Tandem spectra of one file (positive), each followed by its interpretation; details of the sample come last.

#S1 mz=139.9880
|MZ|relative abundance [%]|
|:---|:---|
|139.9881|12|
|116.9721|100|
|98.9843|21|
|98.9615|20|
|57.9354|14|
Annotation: Likely inorganic or metal-containing ion. Retention time: 10.6 min.

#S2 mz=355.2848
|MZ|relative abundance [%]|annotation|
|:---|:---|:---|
|337.2740|50|C21H37O3+ loss of H2O|
|263.2373|93|C18H31O+ loss of C3H8O3|
|245.2267|92|C18H29+ loss of C3H10O4|
|175.1483|24|C13H19+ loss of C8H20O4|
|161.1327|33|C12H17+ loss of C9H22O4|
|149.1328|28|C11H17+|
|135.1171|28|C10H15+|
|133.1013|30|C10H13+|
|123.1170|43|C9H15+|
|121.1013|42|C9H13+|
|109.1014|66|C8H13+|
|97.1014|26|C7H13+|
|95.0857|100|C7H11+|
|93.0700|26|C7H9+|
|83.0859|33|C6H11+|
|81.0701|99|C6H9+|
|69.0703|33|C5H9+|
|67.0547|58|C5H7+|
Annotation: Likely formula C21H38O4 ([M+H]+, ion C21H39O4+). Retention time: 10.7 min.

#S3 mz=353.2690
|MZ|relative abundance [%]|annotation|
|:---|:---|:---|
|261.2217|100|C18H29O+ loss of C3H8O3|
|243.2112|41|C18H27+ loss of C3H10O4|
|173.1326|19|C13H17+ loss of C8H20O4|
|163.1484|21|C12H19+ loss of C9H18O4|
|159.1172|15|C12H15+ loss of C9H22O4|
|149.1327|30|C11H17+|
|147.1171|13|C11H15+|
|135.1169|32|C10H15+|
|131.0857|15|C10H11+|
|123.1169|17|C9H15+|
|121.1013|34|C9H13+|
|109.1013|24|C8H13+|
|107.0857|30|C8H11+|
|95.0857|48|C7H11+|
|93.0700|34|C7H9+|
|81.0702|50|C6H9+|
|79.0546|17|C6H7+|
|67.0547|30|C5H7+|
Annotation: A weak lead: MG 18:3, C21H36O4, [M+H]+. Retention time: 10.7 min.

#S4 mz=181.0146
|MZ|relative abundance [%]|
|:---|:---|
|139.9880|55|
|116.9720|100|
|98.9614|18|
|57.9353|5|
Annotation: Likely inorganic or metal-containing ion. Retention time: 10.8 min.

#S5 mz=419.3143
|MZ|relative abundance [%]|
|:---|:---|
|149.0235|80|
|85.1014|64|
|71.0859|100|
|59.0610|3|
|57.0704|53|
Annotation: Small ions: 85.1014 C6H13+, 71.0859 C5H11+, 57.0704 C4H9+. Formula candidates: C24H44NaO4+ (82% of fragment height). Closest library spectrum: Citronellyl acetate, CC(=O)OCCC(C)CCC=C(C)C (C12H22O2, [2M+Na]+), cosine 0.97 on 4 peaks; too weak to name it. Retention time: 10.8 min.

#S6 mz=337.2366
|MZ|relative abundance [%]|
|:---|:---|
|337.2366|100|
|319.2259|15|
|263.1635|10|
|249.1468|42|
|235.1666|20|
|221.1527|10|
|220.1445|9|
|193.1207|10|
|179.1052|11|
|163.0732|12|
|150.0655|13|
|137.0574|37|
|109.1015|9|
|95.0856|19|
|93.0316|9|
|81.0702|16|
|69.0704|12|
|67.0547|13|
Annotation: Ion formula C20H33O4+; adduct and structure open. This scan alone may not settle the call. Retention time: 10.9 min.

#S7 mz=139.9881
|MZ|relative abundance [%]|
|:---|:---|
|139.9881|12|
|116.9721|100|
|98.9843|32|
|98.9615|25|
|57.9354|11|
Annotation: Likely inorganic or metal-containing ion. Retention time: 10.9 min.

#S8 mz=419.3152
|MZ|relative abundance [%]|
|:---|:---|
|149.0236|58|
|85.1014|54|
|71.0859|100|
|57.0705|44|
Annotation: Formula candidates: C26H43O4+ (86% of fragment height). Under C26H43O4+: peaks explained: 149.0236 C8H5O3+, 85.1014 C6H13+, 71.0859 C5H11+, 57.0705 C4H9+. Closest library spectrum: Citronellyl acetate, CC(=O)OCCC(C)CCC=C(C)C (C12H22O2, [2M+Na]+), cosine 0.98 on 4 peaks; too weak to name it. Retention time: 10.9 min.

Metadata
Instrument: Q Exactive
Extract: methanol-water 1:1
Method: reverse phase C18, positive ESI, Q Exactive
Material: Burger
Title: Burger ingredients common human diet
